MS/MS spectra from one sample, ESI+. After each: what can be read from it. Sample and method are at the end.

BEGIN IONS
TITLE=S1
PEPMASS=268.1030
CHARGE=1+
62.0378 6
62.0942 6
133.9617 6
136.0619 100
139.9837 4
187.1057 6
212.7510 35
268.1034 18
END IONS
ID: Best ion formula, uncertain: C10H14N5O4+. (p = 0.71). Eluted at 6.0 min.
Structure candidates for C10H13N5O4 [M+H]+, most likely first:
  2-(6-aminopurin-9-yl)-5-methoxyoxolane-3,4-diol, COC1OC(n2cnc3c(N)ncnc32)C(O)C1O 0.11
  2-(hydroxymethyl)-5-(2-imino-1H-purin-9-yl)oxolane-3,4-diol, N=c1nc2c(c[nH]1)ncn2C1OC(CO)C(O)C1O 0.07
  Adenosine, Nc1ncnc2c1ncn2C1OC(CO)C(O)C1O 0.06
  other 0.76
Assigned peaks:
  268.1034 C10H14N5O4+ (precursor)
  136.0619 C5H6N5+ (C5H8O4 lost)

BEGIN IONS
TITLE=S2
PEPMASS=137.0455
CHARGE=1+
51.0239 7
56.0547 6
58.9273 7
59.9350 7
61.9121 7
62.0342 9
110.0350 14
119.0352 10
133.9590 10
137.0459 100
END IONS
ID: Tentatively Allopurinol, Oc1ncnc2n[nH]cc12 (C5H4N4O, [M+H]+). Eluted at 7.7 min.

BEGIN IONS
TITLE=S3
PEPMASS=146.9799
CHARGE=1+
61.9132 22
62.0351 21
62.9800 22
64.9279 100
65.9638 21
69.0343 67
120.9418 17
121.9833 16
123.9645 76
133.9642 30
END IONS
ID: Reads as inorganic or metal-containing ion. (p = 0.65). Eluted at 7.9 min.

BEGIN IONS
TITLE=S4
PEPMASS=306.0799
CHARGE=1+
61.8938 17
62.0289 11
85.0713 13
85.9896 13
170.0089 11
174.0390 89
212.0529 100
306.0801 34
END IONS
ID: C10H13N5NaO5+; most likely C10H13N5O5 as [M+Na]+. No structure assigned. Class: Purine nucleosides. This ion alone may not settle the call. (p = 0.88). Eluted at 9.2 min.
Assigned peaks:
  306.0801 C10H13N5NaO5+ (precursor)
  212.0529 C7H11NNaO5+ (C3H2N4 lost)
  174.0390 C5H5N5NaO+ (C5H8O4 lost)
  170.0089 C6H4NO5+ (C4H9N4Na lost)

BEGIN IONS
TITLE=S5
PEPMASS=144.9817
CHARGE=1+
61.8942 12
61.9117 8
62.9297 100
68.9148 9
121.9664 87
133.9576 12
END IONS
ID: Reads as inorganic or metal-containing ion. (p = 0.65). Eluted at 10.5 min.

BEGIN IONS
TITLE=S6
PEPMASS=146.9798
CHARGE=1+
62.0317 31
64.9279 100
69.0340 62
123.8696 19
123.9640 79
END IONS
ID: Reads as inorganic or metal-containing ion. (p = 0.65). Eluted at 10.5 min.

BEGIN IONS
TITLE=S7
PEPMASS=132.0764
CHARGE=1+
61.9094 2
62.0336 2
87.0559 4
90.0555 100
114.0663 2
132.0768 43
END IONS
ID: [M+H]+ of C4H9N3O2, probably Creatine, CN(CC(=O)O)C(=N)N. Class: Carboxylic acids and derivatives. (p = 0.84). Eluted at 12.0 min.
Structure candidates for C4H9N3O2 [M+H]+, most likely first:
  Creatine, CN(CC(=O)O)C(=N)N 0.84
  other 0.16
Assigned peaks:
  132.0768 C4H10N3O2+ (precursor)
  90.0555 C3H8NO2+ (CH2N2 lost)
  87.0559 C3H7N2O+ (CH3NO lost)

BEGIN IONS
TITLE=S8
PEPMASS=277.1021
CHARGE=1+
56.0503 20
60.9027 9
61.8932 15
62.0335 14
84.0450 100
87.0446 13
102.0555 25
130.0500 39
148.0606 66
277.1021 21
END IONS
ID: Tentatively Glu-glu, NC(CCC(=O)O)C(=O)NC(CCC(=O)O)C(=O)O or a related isomer (C10H16N2O7, [M+H]+). Class: Carboxylic acids and derivatives. (p = 0.66). Eluted at 12.9 min.
Structure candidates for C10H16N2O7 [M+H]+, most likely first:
  Glu-glu, NC(CCC(=O)O)C(=O)NC(CCC(=O)O)C(=O)O 0.66
  .gamma.-Glutamyl-L-glutamic Acid, NC(CCC(=O)NC(CCC(=O)O)C(=O)O)C(=O)O 0.07
  other 0.27
Assigned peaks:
  277.1021 C10H17N2O7+ (precursor)
  148.0606 C5H10NO4+ (C5H7NO3 lost)
  130.0500 C5H8NO3+ (C5H9NO4 lost)
  102.0555 C4H8NO2+ (C6H9NO5 lost)
  87.0446 C4H7O2+ (C6H10N2O5 lost)
  84.0450 C4H6NO+ (C6H11NO6 lost)
  56.0503 C3H6N+

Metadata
MS platform: Thermo Q Exactive Orbitrap
Run type: blank
Project: Exogenous L-serine supply protects against retinopathy of prematurity in a murine model
